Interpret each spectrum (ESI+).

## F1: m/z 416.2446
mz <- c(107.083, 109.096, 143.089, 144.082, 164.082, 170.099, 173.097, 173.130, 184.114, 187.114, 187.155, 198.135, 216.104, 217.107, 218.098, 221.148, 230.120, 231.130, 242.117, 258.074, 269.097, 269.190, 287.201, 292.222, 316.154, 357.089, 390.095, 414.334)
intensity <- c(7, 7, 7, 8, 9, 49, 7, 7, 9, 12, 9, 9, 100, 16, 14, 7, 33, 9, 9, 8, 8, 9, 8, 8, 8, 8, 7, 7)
label <- c(NA, NA, "C8H15S+", NA, NA, "C9H16NS+", NA, NA, "C10H18NS+", "C10H19OS+", NA, NA, "C10H18NO2S+", NA, "C13H16NS+", NA, "C11H20NO2S+", NA, NA, NA, NA, "C19H25O+", NA, NA, "C15H26NO4S+", NA, NA, NA)
Result: Tentative composition C21H38NO5S+. A better scan would help confirm this. Eluted at 403 s.

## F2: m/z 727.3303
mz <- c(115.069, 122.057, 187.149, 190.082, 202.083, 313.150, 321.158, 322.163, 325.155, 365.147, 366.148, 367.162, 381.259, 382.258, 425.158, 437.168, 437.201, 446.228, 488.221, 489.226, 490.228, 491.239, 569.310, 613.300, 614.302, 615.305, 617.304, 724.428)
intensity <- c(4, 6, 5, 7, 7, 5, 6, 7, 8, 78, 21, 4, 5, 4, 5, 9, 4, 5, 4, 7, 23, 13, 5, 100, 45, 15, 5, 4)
label <- c(NA, "C5H9NNaO+", NA, NA, "C10H13NNaO2+", NA, NA, NA, NA, NA, NA, NA, NA, NA, NA, NA, NA, NA, NA, NA, NA, NA, NA, NA, NA, NA, NA, NA)
Result: C38H48N4NaO9+; most likely C38H48N4O9 as [M+Na]+. No structure assigned. Eluted at 410 s.

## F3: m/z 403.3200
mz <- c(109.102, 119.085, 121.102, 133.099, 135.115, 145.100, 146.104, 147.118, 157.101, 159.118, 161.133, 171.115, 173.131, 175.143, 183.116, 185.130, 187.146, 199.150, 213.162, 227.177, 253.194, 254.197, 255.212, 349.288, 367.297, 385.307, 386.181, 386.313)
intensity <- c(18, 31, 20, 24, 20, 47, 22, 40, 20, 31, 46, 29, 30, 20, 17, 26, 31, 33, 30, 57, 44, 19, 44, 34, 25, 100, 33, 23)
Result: The ion is C26H43O3+. A better scan would help confirm this. Eluted at 415 s.

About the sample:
Listed for the study as a whole: Homo sapiens, Rattus norvegicus
Mass spectrometer: maXis
Preparation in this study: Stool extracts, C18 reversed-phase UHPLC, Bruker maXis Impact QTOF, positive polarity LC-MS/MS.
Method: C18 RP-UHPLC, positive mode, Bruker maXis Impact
Material: stool
Title: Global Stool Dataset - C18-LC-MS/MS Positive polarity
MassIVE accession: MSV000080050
